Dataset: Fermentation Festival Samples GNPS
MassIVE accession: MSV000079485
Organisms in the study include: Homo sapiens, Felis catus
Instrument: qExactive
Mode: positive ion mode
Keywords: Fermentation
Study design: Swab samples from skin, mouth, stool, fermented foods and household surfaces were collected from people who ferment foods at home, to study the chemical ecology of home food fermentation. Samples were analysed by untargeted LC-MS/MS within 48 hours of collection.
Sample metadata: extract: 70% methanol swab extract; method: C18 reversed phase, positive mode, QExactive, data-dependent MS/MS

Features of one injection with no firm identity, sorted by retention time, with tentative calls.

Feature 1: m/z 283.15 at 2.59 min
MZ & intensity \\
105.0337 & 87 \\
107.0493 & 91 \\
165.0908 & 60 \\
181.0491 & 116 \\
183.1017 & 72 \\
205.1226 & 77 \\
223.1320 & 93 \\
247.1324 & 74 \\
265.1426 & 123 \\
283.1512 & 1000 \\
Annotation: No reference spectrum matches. No formula scored well.

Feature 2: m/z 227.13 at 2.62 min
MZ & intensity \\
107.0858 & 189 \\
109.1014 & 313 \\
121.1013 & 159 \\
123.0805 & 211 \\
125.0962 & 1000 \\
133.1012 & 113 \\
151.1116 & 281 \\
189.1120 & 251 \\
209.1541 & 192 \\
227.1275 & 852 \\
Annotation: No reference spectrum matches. No formula scored well. Low-mass fragments fit 133.1012 C10H13+, 121.1013 C9H13+, 109.1014 C8H13+, 107.0858 C8H11+.

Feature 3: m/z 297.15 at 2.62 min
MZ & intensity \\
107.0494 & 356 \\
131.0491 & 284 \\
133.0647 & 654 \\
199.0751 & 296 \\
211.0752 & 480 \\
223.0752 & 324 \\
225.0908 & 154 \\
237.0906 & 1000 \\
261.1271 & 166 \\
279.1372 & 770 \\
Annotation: Likely calcium adduct ion: CaC16H26ONa+.

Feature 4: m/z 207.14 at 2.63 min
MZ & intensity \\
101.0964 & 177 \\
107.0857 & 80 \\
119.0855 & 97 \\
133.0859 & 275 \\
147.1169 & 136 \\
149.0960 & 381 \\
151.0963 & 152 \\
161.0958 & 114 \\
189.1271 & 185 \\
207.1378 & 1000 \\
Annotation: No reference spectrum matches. No formula scored well. Low-mass fragments fit 147.1169 C11H15+, 107.0857 C8H11+, 101.0964 C6H13O+.

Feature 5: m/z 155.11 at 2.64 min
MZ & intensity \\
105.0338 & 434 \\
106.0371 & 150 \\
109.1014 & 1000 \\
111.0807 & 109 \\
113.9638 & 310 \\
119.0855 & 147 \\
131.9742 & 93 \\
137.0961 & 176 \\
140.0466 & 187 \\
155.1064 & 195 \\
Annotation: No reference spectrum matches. No formula scored well.

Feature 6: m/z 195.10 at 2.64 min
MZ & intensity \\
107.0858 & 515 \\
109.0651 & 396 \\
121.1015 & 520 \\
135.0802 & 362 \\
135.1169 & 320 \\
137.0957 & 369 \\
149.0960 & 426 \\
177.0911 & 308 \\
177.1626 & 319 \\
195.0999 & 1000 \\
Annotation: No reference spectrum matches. No formula scored well. Low-mass fragments fit 149.0960 C10H13O+, 135.1169 C10H15+, 135.0802 C9H11O+, 121.1015 C9H13+, 109.0651 C7H9O+, 107.0858 C8H11+.

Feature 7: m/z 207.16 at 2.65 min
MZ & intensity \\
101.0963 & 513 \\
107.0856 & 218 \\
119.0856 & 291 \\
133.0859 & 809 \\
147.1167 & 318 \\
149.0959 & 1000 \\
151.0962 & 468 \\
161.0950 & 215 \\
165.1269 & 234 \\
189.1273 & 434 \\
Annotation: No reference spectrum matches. No formula scored well. Low-mass fragments fit 149.0959 C10H13O+, 147.1167 C11H15+, 133.0859 C6H13O3+, 101.0963 C6H13O+.

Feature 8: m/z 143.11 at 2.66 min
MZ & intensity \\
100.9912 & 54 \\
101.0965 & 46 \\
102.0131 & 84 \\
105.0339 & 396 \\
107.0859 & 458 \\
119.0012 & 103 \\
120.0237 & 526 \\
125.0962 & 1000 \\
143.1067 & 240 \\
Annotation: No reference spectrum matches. No formula scored well.
